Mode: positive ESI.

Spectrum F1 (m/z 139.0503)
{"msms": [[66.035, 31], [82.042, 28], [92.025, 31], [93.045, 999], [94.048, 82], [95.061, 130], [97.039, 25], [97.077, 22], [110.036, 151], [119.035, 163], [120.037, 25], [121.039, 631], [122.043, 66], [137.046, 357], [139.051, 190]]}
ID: Likely Urocanic acid, O=C(O)C=Cc1cnc[nH]1 (C6H6N2O2, [M+H]+). Estimated probability 0.83. Elutes at 16 s.
Chance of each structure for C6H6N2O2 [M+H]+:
Urocanic acid, O=C(O)C=Cc1cnc[nH]1, p=0.83
2-(1H-pyrimidin-6-ylidene)acetic acid, O=C(O)C=C1C=CN=CN1, p=0.06
other, p=0.11
Annotated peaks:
93.045: C5H5N2+ (loss of CH2O2)
95.061: C5H7N2+ (loss of CO2)
121.039: C6H5N2O+ (loss of H2O)

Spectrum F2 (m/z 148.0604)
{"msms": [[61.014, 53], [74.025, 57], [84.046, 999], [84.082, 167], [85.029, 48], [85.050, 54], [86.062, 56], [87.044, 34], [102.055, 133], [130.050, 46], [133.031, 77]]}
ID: The ion is C5H10NO4+. This ion alone may not settle the call. Elutes at 17 s.

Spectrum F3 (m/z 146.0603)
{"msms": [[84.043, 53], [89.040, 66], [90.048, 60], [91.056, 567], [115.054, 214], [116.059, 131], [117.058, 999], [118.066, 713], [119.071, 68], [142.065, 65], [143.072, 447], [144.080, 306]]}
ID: Ion formula probably C9H8NO+. A better scan would help confirm this. Estimated probability 0.60. Elutes at 54 s.
Annotated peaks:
89.040: C7H5+ (loss of C2H3NO)
117.058: C8H7N+•
118.066: C8H8N+ (loss of CO)

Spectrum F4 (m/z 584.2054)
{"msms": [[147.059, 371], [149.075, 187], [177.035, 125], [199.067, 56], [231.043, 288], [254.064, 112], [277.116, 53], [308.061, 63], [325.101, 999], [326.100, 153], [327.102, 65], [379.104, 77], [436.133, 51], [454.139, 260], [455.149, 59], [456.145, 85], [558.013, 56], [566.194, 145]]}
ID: Ion formula probably C21H38N5O10S2+. Estimated probability 0.52. Elutes at 92 s.
Annotated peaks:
147.059: C5H11N2OS+
149.075: C5H13N2OS+
177.035: C8H7N3S+•
277.116: C10H21N4OS2+
326.100: C14H20N3O2S2+
436.133: C15H26N5O6S2+
454.139: C18H24N5O7S+
566.194: C21H36N5O9S2+ (loss of H2O)

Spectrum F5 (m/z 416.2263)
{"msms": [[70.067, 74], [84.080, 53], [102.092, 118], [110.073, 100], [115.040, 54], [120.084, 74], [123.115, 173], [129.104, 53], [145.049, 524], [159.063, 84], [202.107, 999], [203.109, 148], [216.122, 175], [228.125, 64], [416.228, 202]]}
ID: Ion formula probably C20H34NO8+. A better scan would help confirm this. Elutes at 206 s.

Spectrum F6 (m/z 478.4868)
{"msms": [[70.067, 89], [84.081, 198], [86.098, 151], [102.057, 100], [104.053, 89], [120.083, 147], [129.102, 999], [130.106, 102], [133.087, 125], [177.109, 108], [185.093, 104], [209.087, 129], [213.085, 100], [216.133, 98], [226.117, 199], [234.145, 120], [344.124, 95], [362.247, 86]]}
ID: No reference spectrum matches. No formula scored well. Low-mass fragments fit 84.081 C5H10N+. Commonly read as 84.081 (lysine or pipecolate immonium), though other structures fit. Elutes at 216 s.

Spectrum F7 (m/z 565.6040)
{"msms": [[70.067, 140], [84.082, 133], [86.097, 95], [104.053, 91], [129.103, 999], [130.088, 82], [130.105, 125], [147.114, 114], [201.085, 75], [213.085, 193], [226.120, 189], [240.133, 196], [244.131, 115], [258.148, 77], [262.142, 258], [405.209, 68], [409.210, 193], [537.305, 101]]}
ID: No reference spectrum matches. No formula scored well. Low-mass fragments fit 129.103 C6H13N2O+, 86.097 C5H12N+, 84.082 C5H10N+. Elutes at 222 s.

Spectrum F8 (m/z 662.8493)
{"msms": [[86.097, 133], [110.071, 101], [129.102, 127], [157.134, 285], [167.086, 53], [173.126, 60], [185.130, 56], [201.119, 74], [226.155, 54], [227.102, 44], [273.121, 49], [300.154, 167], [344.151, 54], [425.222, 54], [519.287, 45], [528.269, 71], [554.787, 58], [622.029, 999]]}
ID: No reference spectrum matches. No formula scored well. Low-mass fragments fit 157.134 C8H17N2O+, 129.102 C6H13N2O+, 110.071 C5H8N3+, 86.097 C5H12N+. Elutes at 237 s.

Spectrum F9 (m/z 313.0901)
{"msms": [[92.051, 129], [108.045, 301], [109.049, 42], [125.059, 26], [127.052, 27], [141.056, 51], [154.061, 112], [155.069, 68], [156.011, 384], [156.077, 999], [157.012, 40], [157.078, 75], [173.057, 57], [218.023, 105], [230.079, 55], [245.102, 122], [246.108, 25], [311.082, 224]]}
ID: Ion formula probably C12H18NaO8+. A better scan would help confirm this. Elutes at 259 s.

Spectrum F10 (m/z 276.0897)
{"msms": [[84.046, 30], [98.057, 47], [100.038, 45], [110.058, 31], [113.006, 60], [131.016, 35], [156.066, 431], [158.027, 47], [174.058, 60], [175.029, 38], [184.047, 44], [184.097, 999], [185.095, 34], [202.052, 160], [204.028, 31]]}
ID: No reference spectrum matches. Formula candidates: C11H18NO5S+ (score 0.18, explains 51%). Low-mass fragments fit 156.066 C7H10NO3+. Elutes at 270 s.

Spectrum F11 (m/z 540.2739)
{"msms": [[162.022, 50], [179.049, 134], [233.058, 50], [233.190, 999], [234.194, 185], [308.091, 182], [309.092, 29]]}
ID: Likely formula C26H41N3O7S ([M+H]+, ion C26H42N3O7S+). Estimated probability 0.70. Elutes at 316 s.
Annotated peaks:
162.022: C5H8NO3S+
233.190: C16H25O+
308.091: C10H18N3O6S+

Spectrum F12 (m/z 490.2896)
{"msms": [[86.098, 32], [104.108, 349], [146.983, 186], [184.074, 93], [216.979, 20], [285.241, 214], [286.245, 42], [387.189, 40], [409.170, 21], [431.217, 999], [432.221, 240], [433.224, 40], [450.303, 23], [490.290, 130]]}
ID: Tentatively the lipid LPC 14:0 (C22H46NO7P, [M+Na]+). A better scan would help confirm this. Estimated probability 0.67. Elutes at 384 s.
Annotated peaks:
104.108: C5H14NO+
146.983: C2H5NaO4P+
431.217: C19H37NaO7P+ (loss of C3H9N)
490.290: C22H46NNaO7P+ precursor

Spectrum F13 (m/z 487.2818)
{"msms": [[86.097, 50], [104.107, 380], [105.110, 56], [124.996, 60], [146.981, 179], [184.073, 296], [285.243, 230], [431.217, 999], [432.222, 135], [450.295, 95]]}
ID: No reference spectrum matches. No formula scored well. Low-mass fragments fit 104.107 C5H14NO+, 86.097 C5H12N+. Commonly read as 104.107 (choline), though other structures fit. Elutes at 384 s.

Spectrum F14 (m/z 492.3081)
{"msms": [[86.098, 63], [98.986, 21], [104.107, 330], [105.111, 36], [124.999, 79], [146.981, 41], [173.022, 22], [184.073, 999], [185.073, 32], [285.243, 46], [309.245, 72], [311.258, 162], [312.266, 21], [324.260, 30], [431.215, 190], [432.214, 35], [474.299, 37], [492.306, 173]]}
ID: Tentatively the lipid LPC 16:2 (C24H46NO7P, [M+H]+). Estimated probability 0.51. Elutes at 385 s.
Annotated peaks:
104.107: C5H14NO+
184.073: C5H15NO4P+
285.243: C17H33O3+
311.258: C19H35O3+
492.306: C24H47NO7P+ precursor

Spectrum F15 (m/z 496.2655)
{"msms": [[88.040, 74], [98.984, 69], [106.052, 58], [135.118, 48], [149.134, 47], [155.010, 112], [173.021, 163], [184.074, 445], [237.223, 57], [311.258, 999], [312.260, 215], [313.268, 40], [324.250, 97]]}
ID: Tentatively the lipid LPS 16:1 (C22H42NO9P, [M+H]+). Estimated probability 0.64. Elutes at 387 s.
Annotated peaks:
88.040: C3H6NO2+
98.984: H4O4P+
155.010: C3H8O5P+
173.021: C3H10O6P+
184.074: C5H15NO4P+
311.258: C19H35O3+

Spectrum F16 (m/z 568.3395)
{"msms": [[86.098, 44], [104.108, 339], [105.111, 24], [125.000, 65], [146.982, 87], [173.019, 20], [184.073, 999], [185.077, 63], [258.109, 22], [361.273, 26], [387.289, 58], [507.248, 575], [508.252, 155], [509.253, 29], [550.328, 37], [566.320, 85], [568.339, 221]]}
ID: Probably LPC 22:6, C30H50NO7P, as [M+H]+. Estimated probability 0.85. Elutes at 410 s.
Annotated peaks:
104.108: C5H14NO+
125.000: C2H6O4P+
184.073: C5H15NO4P+
387.289: C25H39O3+
568.339: C30H51NO7P+ precursor

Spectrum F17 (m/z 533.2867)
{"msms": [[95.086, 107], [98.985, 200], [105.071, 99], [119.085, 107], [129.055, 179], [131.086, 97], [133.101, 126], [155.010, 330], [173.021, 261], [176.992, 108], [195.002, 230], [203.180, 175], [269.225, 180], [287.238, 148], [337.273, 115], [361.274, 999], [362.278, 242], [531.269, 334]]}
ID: Tentatively the lipid LPG 20:4 (C26H45O9P, [M+H]+). Estimated probability 0.59. Elutes at 411 s.
Annotated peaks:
95.086: C7H11+
98.985: H4O4P+
105.071: C8H9+
119.085: C9H11+
129.055: C6H9O3+
131.086: C10H11+
133.101: C10H13+
155.010: C3H8O5P+
173.021: C3H10O6P+
203.180: C15H23+
287.238: C20H31O+
361.274: C23H37O3+

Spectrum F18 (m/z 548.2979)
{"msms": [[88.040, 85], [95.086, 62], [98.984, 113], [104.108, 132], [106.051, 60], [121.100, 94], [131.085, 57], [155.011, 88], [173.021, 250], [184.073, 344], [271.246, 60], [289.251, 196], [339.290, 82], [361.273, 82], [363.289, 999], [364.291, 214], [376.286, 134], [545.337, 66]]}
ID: Tentatively the lipid LPS 20:3 (C26H46NO9P, [M+H]+). Estimated probability 0.65. Elutes at 414 s.
Annotated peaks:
88.040: C3H6NO2+
95.086: C7H11+
98.984: H4O4P+
104.108: C5H14NO+
106.051: C3H8NO3+
131.085: C10H11+
155.011: C3H8O5P+
173.021: C3H10O6P+
184.073: C5H15NO4P+
339.290: C21H39O3+
361.273: C23H37O3+
363.289: C23H39O3+
376.286: C23H38NO3+

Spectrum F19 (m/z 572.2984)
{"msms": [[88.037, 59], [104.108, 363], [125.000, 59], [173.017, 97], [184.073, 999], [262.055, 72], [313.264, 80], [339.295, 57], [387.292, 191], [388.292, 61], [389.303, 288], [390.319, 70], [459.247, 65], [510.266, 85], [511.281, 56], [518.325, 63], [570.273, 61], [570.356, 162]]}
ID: Tentatively the lipid LPS 22:5 (C28H46NO9P, [M+H]+). The call may need more than this one scan. Estimated probability 0.58. Elutes at 420 s.
Annotated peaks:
104.108: C5H14NO+
125.000: C2H6O4P+
184.073: C5H15NO4P+
511.281: C27H44O7P+ (loss of CH3NO2)

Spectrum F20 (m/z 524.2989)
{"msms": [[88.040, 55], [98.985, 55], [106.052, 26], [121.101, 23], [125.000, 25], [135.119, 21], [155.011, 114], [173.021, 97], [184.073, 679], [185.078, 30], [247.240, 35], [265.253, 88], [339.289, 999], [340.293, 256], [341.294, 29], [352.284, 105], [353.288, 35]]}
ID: Tentatively the lipid LPS 18:1 (C24H46NO9P, [M+H]+). Estimated probability 0.65. Elutes at 421 s.
Annotated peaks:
88.040: C3H6NO2+
98.985: H4O4P+
155.011: C3H8O5P+
173.021: C3H10O6P+
184.073: C5H15NO4P+
265.253: C18H33O+
339.289: C21H39O3+
352.284: C21H38NO3+

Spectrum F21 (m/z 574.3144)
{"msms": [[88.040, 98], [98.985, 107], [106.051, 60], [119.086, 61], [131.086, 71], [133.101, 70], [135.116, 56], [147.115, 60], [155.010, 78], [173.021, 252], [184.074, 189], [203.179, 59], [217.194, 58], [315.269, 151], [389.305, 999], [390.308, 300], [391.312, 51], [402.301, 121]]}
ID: Tentatively the lipid LPS 22:4 (C28H48NO9P, [M+H]+). Estimated probability 0.60. Elutes at 428 s.
Annotated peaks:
88.040: C3H6NO2+
106.051: C3H8NO3+
119.086: C9H11+
131.086: C10H11+
133.101: C10H13+
135.116: C10H15+
155.010: C3H8O5P+
173.021: C3H10O6P+
184.074: C5H15NO4P+
203.179: C15H23+
315.269: C22H35O+
389.305: C25H41O3+
402.301: C25H40NO3+

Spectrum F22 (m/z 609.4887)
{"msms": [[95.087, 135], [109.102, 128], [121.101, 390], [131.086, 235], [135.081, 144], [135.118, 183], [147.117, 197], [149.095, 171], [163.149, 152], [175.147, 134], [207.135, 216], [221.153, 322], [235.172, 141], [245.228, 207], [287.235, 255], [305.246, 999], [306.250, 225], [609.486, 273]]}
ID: The ion at 305.246 would be the monomer if this is a proton-bound dimer. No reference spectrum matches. No formula scored well. Low-mass fragments fit 163.149 C12H19+, 147.117 C11H15+, 135.081 C9H11O+, 131.086 C10H11+. Elutes at 511 s.

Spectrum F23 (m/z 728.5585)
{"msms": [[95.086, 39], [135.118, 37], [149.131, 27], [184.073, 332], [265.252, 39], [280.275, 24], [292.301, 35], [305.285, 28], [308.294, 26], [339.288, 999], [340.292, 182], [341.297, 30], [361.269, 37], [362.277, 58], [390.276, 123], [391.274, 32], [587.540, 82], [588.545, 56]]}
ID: The ion is C41H79NO7P+. Elutes at 583 s.

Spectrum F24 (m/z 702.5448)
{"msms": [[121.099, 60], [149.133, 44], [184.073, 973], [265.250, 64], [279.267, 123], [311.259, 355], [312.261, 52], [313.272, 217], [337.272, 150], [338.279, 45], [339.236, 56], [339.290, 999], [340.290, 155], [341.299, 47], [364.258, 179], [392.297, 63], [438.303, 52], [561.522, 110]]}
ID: The ion is C39H77NO7P+. A better scan would help confirm this. Estimated probability 0.94. Elutes at 607 s.
Annotated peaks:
149.133: C11H17+
184.073: C5H15NO4P+
311.259: C19H35O3+
339.290: C21H39O3+

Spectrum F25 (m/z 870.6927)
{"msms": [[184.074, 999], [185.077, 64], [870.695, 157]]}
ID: Likely formula C50H96NO8P ([M+H]+, ion C50H97NO8P+). Estimated probability 0.84. Elutes at 643 s.
Annotated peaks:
184.074: C5H15NO4P+
870.695: C50H97NO8P+ precursor

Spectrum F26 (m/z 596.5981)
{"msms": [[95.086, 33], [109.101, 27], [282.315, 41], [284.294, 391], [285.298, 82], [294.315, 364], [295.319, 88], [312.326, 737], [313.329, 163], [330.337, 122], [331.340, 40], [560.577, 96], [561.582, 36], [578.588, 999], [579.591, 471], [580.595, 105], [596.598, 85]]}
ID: Tentatively the lipid Cer 38:0;O2 (C38H77NO3, [M+H]+). Estimated probability 0.61. Elutes at 644 s.
Annotated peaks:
282.315: C19H40N+
284.294: C18H38NO+
294.315: C20H40N+
312.326: C20H42NO+
330.337: C20H44NO2+
560.577: C38H74NO+ (loss of 2 H2O)
578.588: C38H76NO2+ (loss of H2O)
596.598: C38H78NO3+ precursor

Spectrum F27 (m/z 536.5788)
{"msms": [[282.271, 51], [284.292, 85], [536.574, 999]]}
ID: Ion formula probably C36H74NO+. A better scan would help confirm this. Elutes at 693 s.

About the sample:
Source given for the study: food metagenome
Mass spectrometer: maXis
Method: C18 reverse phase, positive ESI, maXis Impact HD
Extract: ethanol-water
Material: food
Project: GFOP - Food - Plate1-26;28
Tags: Food, Global FoodOmics, GFOP, Beverage
MassIVE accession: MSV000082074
